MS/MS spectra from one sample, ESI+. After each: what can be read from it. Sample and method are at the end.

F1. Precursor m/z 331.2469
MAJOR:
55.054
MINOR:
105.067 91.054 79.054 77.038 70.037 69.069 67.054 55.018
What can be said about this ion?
Ion C18H35O5+, likely [M+H]+ of C18H34O5; structure open. Confidence 0.86. Observed at 131 s.
Chance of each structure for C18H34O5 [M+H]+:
- 9-(9-hydroxynonoxy)-9-oxononanoic acid, O=C(O)CCCCCCCC(=O)OCCCCCCCCCO, p=0.10
- 9-(9-hydroxynonanoyloxy)nonanoic acid, O=C(O)CCCCCCCCOC(=O)CCCCCCCCO, p=0.06
- 10-(8-hydroxyoctoxy)-10-oxodecanoic acid, O=C(O)CCCCCCCCC(=O)OCCCCCCCCO, p=0.06
- O=C(O)CCCCCCC(=O)OCCCCCCCCCCO (in silico), p=0.04
- none of these, p=0.74
Assigned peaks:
- 91.054 = C7H7+
- 79.054 = C6H7+
- 77.038 = C6H5+
- 69.069 = C5H9+
- 67.054 = C5H7+
- 55.054 = C4H7+
- 55.018 = C3H3O+

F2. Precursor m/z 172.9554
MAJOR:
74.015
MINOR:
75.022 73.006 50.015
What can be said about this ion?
Likely inorganic or metal-containing ion. A better scan would help confirm this. Confidence 0.78. Observed at 109 s.

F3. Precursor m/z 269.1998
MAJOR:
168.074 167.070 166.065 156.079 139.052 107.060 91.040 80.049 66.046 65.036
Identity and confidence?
Ion C18H25N2+, likely [M+H]+ of C18H24N2; structure open. A better scan would help confirm this. Confidence 0.93. Observed at 109 s.
Chance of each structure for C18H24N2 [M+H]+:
- 6PPD, CC(C)CC(C)Nc1ccc(Nc2ccccc2)cc1, p=0.22
- 4-N-hexan-2-yl-1-N-phenylbenzene-1,4-diamine, CCCCC(C)Nc1ccc(Nc2ccccc2)cc1, p=0.11
- none of these, p=0.67
Assigned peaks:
- 156.079 = C11H10N+
- 107.060 = C6H7N2+
- 80.049 = C5H6N+

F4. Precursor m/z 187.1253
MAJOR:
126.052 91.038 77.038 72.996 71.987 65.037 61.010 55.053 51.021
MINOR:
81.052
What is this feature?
Best ion formula, uncertain: C9H19N2S+. A better scan would help confirm this. Some main peaks are unassigned, so the spectrum may be mixed. Observed at 106 s.

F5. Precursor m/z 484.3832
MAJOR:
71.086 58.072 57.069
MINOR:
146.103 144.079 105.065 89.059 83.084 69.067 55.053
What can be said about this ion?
Ion C24H54NO8+, likely [M+NH4]+ of C24H50O8; structure open. Class: Organooxygen compounds. Confidence 0.87. Observed at 140 s.
Chance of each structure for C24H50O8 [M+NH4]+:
- CCCCCCCCCCOCCOCCOCCOCCOCCOCCOCCO, p=0.50
- CC(C)CCCCCCCOCCOCCOCCOCCOCCOCCOCCO, p=0.05
- CCCCCCCCOCCOCCOCCOCCOCCOCCOCCOCC, p=0.04
- none of these, p=0.41
Assigned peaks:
- 89.059 = C4H9O2+
- 71.086 = C5H11+
- 57.069 = C4H9+
- 55.053 = C4H7+

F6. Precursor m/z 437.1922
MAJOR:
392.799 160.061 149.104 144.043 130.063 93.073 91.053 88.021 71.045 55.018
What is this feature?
Best ion formula, uncertain: C24H30NaO6+. A better scan would help confirm this. Some main peaks are unassigned, so the spectrum may be mixed. Observed at 131 s.

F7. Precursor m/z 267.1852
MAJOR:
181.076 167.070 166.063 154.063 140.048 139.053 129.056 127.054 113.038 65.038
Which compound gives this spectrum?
Probably not a sample metabolite as such: calcium adduct ion, CaC14H29NO+. Confidence 0.55. Observed at 100 s.

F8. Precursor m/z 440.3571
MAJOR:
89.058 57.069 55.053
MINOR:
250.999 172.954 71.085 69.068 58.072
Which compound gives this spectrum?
Ion C22H50NO7+, likely [M+NH4]+ of C22H46O7; structure open. Class: Organooxygen compounds. Confidence 0.84. Observed at 140 s.
Chance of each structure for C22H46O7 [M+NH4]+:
- CCCCCCCCCCOCCOCCOCCOCCOCCOCCO, p=0.50
- none of these, p=0.50
Assigned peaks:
- 89.058 = C4H9O2+
- 71.085 = C5H11+
- 57.069 = C4H9+
- 55.053 = C4H7+

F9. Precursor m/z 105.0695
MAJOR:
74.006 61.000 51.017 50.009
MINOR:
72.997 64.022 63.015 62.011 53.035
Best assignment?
Ion formula C8H9+; adduct and structure open. Some main peaks are unassigned, so the spectrum may be mixed. Observed at 116 s.

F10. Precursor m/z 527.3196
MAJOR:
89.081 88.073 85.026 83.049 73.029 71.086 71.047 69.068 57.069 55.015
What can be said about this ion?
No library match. No confident formula. Small ions: 73.029 C3H5O2+, 71.086 C5H11+, 57.069 C4H9+. Observed at 142 s.

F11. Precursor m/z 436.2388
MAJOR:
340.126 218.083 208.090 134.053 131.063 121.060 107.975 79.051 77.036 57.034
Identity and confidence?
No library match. No confident formula. Small ions: 57.034 C3H5O+. Observed at 100 s.

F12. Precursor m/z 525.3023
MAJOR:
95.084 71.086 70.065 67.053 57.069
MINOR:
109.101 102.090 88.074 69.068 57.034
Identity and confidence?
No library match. No confident formula. Small ions: 109.101 C8H13+, 88.074 C4H10NO+, 71.086 C5H11+, 70.065 C4H8N+, 69.068 C5H9+, 57.069 C4H9+, 57.034 C3H5O+. Possible markers: 70.065 (proline immonium). Observed at 141 s.

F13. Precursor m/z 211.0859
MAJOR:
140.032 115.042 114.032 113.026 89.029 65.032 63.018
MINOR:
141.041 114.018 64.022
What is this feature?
Best ion formula, uncertain: C13H11N2O+. A better scan would help confirm this. Some main peaks are unassigned, so the spectrum may be mixed. Observed at 115 s.

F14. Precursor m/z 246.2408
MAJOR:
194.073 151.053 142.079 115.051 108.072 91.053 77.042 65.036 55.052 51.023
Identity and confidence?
Best ion formula, uncertain: C14H32NO2+. A better scan would help confirm this. Some main peaks are unassigned, so the spectrum may be mixed. Observed at 99 s.

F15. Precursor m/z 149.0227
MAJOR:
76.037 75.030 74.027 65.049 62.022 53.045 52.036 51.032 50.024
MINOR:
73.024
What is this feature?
Best ion formula, uncertain: C8H5O3+. A better scan would help confirm this. Some main peaks are unassigned, so the spectrum may be mixed. Observed at 120 s.

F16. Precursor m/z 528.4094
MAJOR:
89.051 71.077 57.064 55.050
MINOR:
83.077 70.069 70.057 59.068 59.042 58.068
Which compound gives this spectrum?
Best ion formula, uncertain: C26H58NO9+. A better scan would help confirm this. Some main peaks are unassigned, so the spectrum may be mixed. Observed at 138 s.

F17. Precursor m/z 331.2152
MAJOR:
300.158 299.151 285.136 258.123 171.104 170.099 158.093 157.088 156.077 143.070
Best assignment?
Best ion formula, uncertain: C23H27N2+. A better scan would help confirm this. Some main peaks are unassigned, so the spectrum may be mixed. Observed at 102 s.

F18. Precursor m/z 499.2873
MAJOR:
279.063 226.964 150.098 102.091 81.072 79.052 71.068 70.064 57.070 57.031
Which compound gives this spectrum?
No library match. No confident formula. Small ions: 70.064 C4H8N+, 57.070 C4H9+. Possible markers: 70.064 (proline immonium). Observed at 135 s.

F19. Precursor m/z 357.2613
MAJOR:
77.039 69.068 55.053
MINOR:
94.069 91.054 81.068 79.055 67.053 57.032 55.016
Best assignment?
Ion C20H37O5+, likely [M+H]+ of C20H36O5; structure open. Confidence 0.87. Observed at 142 s.
Assigned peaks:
- 79.055 = C6H7+
- 77.039 = C6H5+
- 67.053 = C5H7+
- 57.032 = C3H5O+
- 55.053 = C4H7+
- 55.016 = C3H3O+

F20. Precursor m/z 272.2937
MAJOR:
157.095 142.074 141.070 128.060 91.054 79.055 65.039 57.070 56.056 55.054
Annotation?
Best ion formula, uncertain: C17H38NO+. A better scan would help confirm this. Some main peaks are unassigned, so the spectrum may be mixed. Observed at 135 s.

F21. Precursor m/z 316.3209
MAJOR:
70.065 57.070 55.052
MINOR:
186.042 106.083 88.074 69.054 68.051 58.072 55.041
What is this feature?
Ion formula C19H42NO2+; adduct and structure open. Class: Fatty Acyls. A better scan would help confirm this. Confidence 0.90. Observed at 137 s.
Assigned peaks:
- 57.070 = C4H9+

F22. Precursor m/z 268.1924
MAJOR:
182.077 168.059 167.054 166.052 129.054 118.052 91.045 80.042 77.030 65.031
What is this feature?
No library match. No confident formula. Observed at 113 s.

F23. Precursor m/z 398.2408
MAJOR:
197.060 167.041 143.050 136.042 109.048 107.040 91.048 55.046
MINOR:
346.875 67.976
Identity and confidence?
Best ion formula, uncertain: C21H33N3NaO3+. Another ion of the same compound would help confirm this. Observed at 123 s.

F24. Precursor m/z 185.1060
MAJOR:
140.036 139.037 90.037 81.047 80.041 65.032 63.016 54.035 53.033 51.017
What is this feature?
Ion formula C12H13N2+; adduct and structure open. A better scan would help confirm this. Some main peaks are unassigned, so the spectrum may be mixed. Observed at 107 s.

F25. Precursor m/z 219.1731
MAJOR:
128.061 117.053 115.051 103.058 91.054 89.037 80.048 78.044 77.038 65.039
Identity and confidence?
Ion formula C15H23O+; adduct and structure open. A better scan would help confirm this. Some main peaks are unassigned, so the spectrum may be mixed. Observed at 97 s.

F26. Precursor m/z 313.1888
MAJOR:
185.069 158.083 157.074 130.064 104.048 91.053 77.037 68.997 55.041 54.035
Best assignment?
Best ion formula, uncertain: C19H25N2O2+. A better scan would help confirm this. Confidence 0.77. Observed at 97 s.
Assigned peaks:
- 185.069 = C11H9N2O+
- 130.064 = C9H8N+
- 104.048 = C7H6N+
- 91.053 = C7H7+
- 77.037 = C6H5+
- 68.997 = C3HO2+
- 54.035 = C3H4N+

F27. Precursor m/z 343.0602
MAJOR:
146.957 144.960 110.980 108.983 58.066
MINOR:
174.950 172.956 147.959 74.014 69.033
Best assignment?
Best ion formula, uncertain: C15H17Cl2N2O3+. Confidence 0.63. Observed at 129 s.
Assigned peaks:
- 172.956 = C7H3Cl2O+
- 144.960 = C6H3Cl2+
- 69.033 = C4H5O+
- 58.066 = C3H8N+

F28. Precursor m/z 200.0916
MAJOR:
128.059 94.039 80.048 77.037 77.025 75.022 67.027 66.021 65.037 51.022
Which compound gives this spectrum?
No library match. No confident formula. Observed at 99 s.

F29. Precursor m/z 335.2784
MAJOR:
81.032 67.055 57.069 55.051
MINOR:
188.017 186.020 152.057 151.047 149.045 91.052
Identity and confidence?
Ion C18H39O5+, likely [M+H]+ of C18H38O5; structure open. Class: Organooxygen compounds. A better scan would help confirm this. Confidence 0.92. Observed at 141 s.
Chance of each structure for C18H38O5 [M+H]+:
- 2-[2-[2-(2-decoxyethoxy)ethoxy]ethoxy]ethanol, CCCCCCCCCCOCCOCCOCCOCCO, p=0.42
- 2-[2-[2-[2-(3-methylnonoxy)ethoxy]ethoxy]ethoxy]ethanol, CCCCCCC(C)CCOCCOCCOCCOCCO, p=0.05
- none of these, p=0.53
Assigned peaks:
- 91.052 = C7H7+
- 81.032 = C5H5O+
- 67.055 = C5H7+
- 57.069 = C4H9+

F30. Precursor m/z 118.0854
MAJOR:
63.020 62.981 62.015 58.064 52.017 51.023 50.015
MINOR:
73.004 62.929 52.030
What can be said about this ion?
Best ion formula, uncertain: C5H12NO2+. Confidence 0.67. Observed at 96 s.
Assigned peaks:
- 58.064 = C3H8N+ (loss of C2H4O2)
- 52.017 = C3H2N+ (loss of C2H10O2)
- 51.023 = C4H3+ (loss of CH9NO2)

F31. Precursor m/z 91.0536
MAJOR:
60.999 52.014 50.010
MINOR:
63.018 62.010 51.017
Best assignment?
Ion formula C7H7+; adduct and structure open. A better scan would help confirm this. Some main peaks are unassigned, so the spectrum may be mixed. Observed at 107 s.

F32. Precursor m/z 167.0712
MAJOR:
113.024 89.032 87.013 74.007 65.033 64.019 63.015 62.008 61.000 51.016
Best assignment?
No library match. No confident formula. Small ions: 113.024 C5H5O3+. Observed at 101 s.

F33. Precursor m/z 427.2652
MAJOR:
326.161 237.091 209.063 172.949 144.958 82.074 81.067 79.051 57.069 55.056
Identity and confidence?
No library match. No confident formula. Small ions: 57.069 C4H9+. Observed at 135 s.

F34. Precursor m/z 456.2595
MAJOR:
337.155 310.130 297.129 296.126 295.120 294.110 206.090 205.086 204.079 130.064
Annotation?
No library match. No confident formula. Observed at 96 s.

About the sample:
Species: Antarctic bacteria
MS platform: Agilent QTOF
Preparation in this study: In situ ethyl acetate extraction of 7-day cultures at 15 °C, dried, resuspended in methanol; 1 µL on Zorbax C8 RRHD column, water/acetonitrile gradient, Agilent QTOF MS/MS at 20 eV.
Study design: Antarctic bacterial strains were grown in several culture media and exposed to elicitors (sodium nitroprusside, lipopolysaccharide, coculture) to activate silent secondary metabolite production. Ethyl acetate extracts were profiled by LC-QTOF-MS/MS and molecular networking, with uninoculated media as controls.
Sample metadata: treatment: sodium nitroprusside (SNP); medium: YES
Data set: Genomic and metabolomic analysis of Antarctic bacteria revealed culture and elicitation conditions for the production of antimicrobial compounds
Keywords: Metabolome, Antarctic, Bacteria
MassIVE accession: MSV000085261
